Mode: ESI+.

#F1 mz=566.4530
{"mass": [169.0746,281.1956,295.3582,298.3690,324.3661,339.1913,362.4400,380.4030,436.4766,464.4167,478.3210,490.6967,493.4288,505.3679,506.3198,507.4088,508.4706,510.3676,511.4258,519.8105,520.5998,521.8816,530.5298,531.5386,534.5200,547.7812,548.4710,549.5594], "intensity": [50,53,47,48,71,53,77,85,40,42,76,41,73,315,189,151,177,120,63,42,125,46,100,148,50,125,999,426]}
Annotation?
Ion formula C30H65NO6P+; adduct and structure open. A better scan would help confirm this. Much of the strong signal is not assigned to this ion. RT 2500 s.

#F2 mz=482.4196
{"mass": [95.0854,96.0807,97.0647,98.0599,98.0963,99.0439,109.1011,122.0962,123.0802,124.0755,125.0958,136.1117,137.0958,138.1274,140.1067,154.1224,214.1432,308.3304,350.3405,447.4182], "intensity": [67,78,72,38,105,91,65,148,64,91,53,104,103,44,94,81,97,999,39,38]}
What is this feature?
Tentative formulas, best first: C29H56NO4+, score 0.77. Under C29H56NO4+: main product ions: 308.3304 C21H42N+, 214.1432 C11H20NO3+, 154.1224 C9H16NO+, 140.1067 C8H14NO+, 138.1274 C9H16N+, 137.0958 C9H13O+, 136.1117 C9H14N+, 125.0958 C8H13O+, 124.0755 C7H10NO+, 123.0802 C8H11O+, 122.0962 C8H12N+, 109.1011 C8H13+, 99.0439 C5H7O2+, 98.0963 C6H12N+, 97.0647 C6H9O+, 96.0807 C6H10N+, 95.0854 C7H11+. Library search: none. RT 2497 s.

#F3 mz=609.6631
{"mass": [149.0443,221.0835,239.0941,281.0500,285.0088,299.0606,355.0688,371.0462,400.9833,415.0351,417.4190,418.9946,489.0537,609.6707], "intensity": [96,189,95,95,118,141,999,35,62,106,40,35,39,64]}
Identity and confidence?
Reads as siloxane background ion. RT 2427 s.

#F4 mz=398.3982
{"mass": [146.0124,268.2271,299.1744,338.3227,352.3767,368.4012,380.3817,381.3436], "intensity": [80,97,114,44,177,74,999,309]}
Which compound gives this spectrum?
Best ion formula, uncertain: C25H52NO2+. RT 2551 s.

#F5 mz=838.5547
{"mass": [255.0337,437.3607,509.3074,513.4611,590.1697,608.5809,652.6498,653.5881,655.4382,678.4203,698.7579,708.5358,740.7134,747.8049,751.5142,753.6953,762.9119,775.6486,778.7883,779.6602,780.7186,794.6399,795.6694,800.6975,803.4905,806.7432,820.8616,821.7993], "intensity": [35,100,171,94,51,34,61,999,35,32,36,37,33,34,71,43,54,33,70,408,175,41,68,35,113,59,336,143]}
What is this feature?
Ion formula C46H81NO10P+; adduct and structure open. A better scan would help confirm this. RT 2502 s.

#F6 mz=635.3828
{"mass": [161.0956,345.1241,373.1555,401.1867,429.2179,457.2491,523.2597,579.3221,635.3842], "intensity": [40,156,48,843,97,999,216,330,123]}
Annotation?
Losses from the precursor: C4H8 to 579.3221. Tentative formulas, best first: C39H56O5P+, score 0.39. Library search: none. RT 2429 s.

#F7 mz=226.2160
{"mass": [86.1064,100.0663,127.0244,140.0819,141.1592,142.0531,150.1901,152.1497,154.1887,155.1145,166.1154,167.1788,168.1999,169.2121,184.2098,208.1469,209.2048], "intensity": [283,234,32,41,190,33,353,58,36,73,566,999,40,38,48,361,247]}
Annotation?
Best ion formula, uncertain: C14H28NO+. Much of the strong signal is not assigned to this ion. RT 2548 s.

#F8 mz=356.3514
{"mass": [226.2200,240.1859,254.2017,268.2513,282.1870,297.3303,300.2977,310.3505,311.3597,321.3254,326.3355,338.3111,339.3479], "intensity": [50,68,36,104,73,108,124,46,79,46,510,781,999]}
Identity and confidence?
Best ion formula, uncertain: C22H46NO2+. RT 2474 s.

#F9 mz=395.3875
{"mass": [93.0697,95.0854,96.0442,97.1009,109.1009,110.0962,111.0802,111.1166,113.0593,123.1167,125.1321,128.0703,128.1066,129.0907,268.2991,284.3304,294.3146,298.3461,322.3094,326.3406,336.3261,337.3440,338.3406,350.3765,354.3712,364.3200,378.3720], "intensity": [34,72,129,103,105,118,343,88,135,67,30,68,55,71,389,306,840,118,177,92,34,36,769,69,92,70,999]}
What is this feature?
Fragments with one fitting formula: 129.0907 C7H13O2+, 128.0703 C6H10NO2+, 123.1167 C9H15+, 111.1166 C8H15+, 111.0802 C7H11O+, 110.0962 C7H12N+, 109.1009 C8H13+, 97.1009 C7H13+, 96.0442 C5H6NO+, 95.0854 C7H11+. No formula scored well. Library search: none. RT 2508 s.

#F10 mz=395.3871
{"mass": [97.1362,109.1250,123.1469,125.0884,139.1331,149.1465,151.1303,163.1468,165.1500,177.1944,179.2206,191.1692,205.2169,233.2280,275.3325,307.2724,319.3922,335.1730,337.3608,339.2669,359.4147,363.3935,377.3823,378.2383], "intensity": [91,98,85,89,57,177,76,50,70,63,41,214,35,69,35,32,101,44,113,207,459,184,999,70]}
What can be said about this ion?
Best ion formula, uncertain: C26H51O2+. Much of the strong signal is not assigned to this ion. RT 2558 s.

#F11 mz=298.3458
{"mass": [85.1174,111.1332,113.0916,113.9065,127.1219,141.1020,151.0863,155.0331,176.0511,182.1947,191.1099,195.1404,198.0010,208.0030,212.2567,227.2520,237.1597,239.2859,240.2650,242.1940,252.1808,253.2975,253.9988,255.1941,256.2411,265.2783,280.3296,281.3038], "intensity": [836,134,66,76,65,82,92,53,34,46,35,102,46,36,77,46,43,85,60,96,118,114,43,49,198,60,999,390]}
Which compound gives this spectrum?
Best ion formula, uncertain: C20H44N+. RT 2444 s.

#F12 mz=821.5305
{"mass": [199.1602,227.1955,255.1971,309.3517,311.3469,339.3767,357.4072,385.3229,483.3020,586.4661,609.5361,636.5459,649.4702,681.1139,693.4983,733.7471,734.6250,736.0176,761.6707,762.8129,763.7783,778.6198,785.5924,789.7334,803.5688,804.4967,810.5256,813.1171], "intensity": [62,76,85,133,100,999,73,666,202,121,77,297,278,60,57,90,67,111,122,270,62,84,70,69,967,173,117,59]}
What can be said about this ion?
Best ion formula, uncertain: C46H78O10P+. A better scan would help confirm this. Much of the strong signal is not assigned to this ion. RT 2550 s.

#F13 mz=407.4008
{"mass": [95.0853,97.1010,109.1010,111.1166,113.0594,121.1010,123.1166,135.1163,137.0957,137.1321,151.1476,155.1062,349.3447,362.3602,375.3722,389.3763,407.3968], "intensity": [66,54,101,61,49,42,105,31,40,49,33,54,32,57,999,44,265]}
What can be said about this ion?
Fragments with one fitting formula: 123.1166 C9H15+, 111.1166 C8H15+, 109.1010 C8H13+, 97.1010 C7H13+, 95.0853 C7H11+. No formula scored well. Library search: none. RT 2543 s.

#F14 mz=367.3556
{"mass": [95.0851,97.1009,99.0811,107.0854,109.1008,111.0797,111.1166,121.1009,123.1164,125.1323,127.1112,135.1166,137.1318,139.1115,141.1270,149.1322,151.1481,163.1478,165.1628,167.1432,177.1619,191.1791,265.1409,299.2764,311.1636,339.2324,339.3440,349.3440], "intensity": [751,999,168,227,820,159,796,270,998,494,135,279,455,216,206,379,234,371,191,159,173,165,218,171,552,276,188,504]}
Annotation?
A weak lead: FA 24:1, C24H46O2, [M+H]+. RT 2431 s.
Fragment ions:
  95.0851: C7H11+
  97.1009: C7H13+
  99.0811: C6H11O+
  107.0854: C8H11+
  109.1008: C8H13+
  111.0797: C7H11O+
  111.1166: C8H15+
  121.1009: C9H13+
  123.1164: C9H15+
  125.1323: C9H17+
  127.1112: C8H15O+
  135.1166: C10H15+
  137.1318: C10H17+
  139.1115: C9H15O+
  141.1270: C9H17O+
  149.1322: C11H17+
  151.1481: C11H19+
  163.1478: C12H19+
  165.1628: C12H21+
  167.1432: C11H19O+
  191.1791: C14H23+
  349.3440: C24H45O+ (loss of H2O)

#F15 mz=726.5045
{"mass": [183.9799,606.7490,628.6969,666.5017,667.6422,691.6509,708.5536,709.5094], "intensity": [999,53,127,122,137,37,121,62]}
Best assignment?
Ion C40H73NO8P+, likely [M+H]+ of C40H72NO8P; structure open. Likely class: Glycerophospholipids. A better scan would help confirm this. RT 2499 s.

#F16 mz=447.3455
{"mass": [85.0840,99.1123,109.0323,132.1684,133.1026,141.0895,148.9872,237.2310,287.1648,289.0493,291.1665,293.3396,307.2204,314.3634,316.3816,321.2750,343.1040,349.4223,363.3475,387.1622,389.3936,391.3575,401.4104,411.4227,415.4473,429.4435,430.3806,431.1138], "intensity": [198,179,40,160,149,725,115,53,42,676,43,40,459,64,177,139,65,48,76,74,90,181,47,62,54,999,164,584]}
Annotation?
Best ion formula, uncertain: C28H47O4+. Much of the strong signal is not assigned to this ion. RT 2531 s.

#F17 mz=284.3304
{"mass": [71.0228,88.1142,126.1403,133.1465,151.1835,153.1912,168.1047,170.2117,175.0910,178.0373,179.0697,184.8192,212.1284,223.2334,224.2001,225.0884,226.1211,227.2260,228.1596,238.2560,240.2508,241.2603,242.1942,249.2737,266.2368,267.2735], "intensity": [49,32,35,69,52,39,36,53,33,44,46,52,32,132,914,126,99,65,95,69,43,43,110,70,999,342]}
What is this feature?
Best ion formula, uncertain: C19H42N+. Much of the strong signal is not assigned to this ion. RT 2505 s.

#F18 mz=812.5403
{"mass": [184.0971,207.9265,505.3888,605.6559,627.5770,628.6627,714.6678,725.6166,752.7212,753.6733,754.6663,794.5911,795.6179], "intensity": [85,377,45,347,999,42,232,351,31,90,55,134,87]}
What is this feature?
Best ion formula, uncertain: C44H79NO10P+. Much of the strong signal is not assigned to this ion. RT 2494 s.

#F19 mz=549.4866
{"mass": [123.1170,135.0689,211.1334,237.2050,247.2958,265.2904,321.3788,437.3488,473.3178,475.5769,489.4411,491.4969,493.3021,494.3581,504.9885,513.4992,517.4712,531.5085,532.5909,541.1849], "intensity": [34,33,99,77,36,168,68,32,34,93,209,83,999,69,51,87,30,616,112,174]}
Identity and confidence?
Best ion formula, uncertain: C35H65O4+. A better scan would help confirm this. Much of the strong signal is not assigned to this ion. RT 2542 s.

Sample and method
Sample origin: Homo sapiens
Mass spectrometer: LTQ Orbitrap Velos
Study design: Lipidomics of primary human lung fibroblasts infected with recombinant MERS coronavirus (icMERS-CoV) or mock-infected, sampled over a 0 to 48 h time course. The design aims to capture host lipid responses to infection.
Sample metadata: treatment: mock infection (control); method: lipidomics LC-MS/MS, HSST3 column, positive mode; material: primary lung fibroblasts; time: 24 h
Data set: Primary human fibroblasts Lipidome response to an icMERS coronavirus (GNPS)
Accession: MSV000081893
